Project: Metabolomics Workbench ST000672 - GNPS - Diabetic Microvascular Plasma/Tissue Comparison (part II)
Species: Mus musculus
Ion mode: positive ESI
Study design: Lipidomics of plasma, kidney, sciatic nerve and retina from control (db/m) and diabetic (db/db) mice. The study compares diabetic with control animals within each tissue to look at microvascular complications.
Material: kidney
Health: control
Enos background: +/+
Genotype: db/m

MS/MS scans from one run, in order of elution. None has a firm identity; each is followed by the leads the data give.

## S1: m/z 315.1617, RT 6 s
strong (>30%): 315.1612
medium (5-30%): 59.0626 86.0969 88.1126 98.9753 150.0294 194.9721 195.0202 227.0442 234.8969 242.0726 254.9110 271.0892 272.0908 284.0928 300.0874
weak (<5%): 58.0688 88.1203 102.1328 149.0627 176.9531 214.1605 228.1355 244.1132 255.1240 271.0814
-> Ion formula probably C19H24ClN2+.

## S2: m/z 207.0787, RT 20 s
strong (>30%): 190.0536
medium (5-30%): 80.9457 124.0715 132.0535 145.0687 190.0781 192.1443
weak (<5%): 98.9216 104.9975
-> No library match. Tentative formulas, best first: C7H15N2O3S+ (score 0.73, explains 67%). The first would be C7H14N2O3S as [M+H]+. Precursor loses NH3 to 190.0536.

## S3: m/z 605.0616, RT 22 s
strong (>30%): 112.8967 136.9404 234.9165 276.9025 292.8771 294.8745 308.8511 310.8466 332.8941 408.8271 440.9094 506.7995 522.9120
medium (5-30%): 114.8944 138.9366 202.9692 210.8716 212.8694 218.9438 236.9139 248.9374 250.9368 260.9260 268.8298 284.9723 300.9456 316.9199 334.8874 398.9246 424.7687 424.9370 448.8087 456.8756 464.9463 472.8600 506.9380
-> Likely inorganic or metal-containing ion.

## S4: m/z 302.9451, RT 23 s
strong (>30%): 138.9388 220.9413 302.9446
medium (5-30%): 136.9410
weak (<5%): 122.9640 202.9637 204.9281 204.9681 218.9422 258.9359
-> Likely inorganic or metal-containing ion.

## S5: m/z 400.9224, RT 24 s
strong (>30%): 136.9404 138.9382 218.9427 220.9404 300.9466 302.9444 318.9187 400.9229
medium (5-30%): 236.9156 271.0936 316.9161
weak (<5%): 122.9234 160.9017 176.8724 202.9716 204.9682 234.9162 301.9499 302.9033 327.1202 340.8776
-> Likely inorganic or metal-containing ion.

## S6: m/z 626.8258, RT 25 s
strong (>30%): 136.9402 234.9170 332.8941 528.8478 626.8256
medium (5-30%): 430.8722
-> Likely inorganic or metal-containing ion.

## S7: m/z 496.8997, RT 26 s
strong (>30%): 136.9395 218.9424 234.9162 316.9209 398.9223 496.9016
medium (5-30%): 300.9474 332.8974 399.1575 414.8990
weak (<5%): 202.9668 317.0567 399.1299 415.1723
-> Likely inorganic or metal-containing ion.

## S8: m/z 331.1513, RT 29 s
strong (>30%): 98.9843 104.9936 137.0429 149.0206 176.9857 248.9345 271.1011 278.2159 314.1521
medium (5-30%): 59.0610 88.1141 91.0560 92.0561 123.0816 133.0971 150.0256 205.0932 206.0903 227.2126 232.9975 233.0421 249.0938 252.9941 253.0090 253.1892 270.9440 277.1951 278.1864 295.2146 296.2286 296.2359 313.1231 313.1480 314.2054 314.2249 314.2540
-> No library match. No formula scored well. Low-mass fragments fit 133.0971 C5H13N2O2+, 123.0816 C8H11O+, 59.0610 C2H7N2+.

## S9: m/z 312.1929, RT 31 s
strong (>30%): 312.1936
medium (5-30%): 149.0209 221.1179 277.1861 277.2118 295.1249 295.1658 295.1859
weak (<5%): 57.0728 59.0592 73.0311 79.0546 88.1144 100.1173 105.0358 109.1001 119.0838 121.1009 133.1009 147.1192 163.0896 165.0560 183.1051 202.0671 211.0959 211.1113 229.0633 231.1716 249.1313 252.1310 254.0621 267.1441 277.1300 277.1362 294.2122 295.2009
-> Composition C18H27NNaO2+; not identified further. This ion alone may not settle the call.

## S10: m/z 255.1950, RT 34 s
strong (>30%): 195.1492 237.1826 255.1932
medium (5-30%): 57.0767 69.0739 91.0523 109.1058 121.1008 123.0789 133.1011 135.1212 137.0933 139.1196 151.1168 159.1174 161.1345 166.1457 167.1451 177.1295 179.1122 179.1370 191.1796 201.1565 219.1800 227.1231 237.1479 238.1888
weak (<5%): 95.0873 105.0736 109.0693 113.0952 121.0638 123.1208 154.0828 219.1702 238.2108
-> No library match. No formula scored well.

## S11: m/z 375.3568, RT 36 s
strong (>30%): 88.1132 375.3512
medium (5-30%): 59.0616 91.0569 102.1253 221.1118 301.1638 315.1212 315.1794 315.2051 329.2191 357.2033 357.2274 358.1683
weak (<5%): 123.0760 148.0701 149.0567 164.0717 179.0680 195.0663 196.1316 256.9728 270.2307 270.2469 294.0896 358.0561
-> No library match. No formula scored well. Low-mass fragments fit 88.1132 C5H14N+, 59.0616 C2H7N2+.

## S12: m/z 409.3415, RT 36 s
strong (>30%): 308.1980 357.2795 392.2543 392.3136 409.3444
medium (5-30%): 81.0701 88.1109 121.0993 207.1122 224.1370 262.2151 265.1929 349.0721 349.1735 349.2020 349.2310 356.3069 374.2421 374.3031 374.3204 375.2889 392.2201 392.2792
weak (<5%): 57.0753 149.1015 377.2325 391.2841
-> Ion formula probably C24H45N2O3+.

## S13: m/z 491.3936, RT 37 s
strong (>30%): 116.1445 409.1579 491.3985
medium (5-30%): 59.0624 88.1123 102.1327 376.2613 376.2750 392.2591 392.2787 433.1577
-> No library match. No formula scored well. Low-mass fragments fit 116.1445 C7H18N+, 88.1123 C5H14N+.

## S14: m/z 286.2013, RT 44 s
strong (>30%): 195.1010 195.1387 [C12H19O2+ (loss of C3H9NO2)] 269.1752 [C15H25O4+ (loss of NH3)]
medium (5-30%): 109.1011 [C8H13+] 167.1051 177.0916 193.1582 [C13H21O+ (loss of C2H7NO3)] 237.1442 251.2034 269.2114 286.2050 [C15H28NO4+ precursor]
weak (<5%): 59.0632 88.1121 95.0848 119.0844 123.1165 125.0973 135.0812 137.1030 139.0749 149.1266 151.0708 151.1448 153.0901 167.1416 177.1335 191.1416 213.1096 233.1977 251.1674 269.1207 269.2414
-> Ion C15H28NO4+, likely [M+NH4]+ of C15H24O4; structure open.

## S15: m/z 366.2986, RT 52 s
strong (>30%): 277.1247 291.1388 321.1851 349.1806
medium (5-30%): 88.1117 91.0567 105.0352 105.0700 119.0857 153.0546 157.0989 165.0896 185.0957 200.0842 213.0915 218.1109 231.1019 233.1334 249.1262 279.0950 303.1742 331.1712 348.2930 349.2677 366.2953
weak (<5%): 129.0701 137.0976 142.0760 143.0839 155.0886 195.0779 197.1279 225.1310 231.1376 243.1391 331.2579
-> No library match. No formula scored well. Low-mass fragments fit 119.0857 C9H11+, 105.0700 C8H9+, 88.1117 C5H14N+.

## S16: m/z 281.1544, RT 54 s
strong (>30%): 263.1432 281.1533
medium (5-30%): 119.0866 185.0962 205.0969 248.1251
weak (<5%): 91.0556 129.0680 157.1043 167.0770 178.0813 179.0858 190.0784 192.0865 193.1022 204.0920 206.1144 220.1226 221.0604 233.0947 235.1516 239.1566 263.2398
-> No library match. Tentative formulas, best first: C19H21O2+ (score 0.93, explains 47%). The first would be C19H20O2 as [M+H]+. Under C19H21O2+: fragments: 263.1432 C19H19O+, 185.0962 C13H13O+, 119.0866 C9H11+.
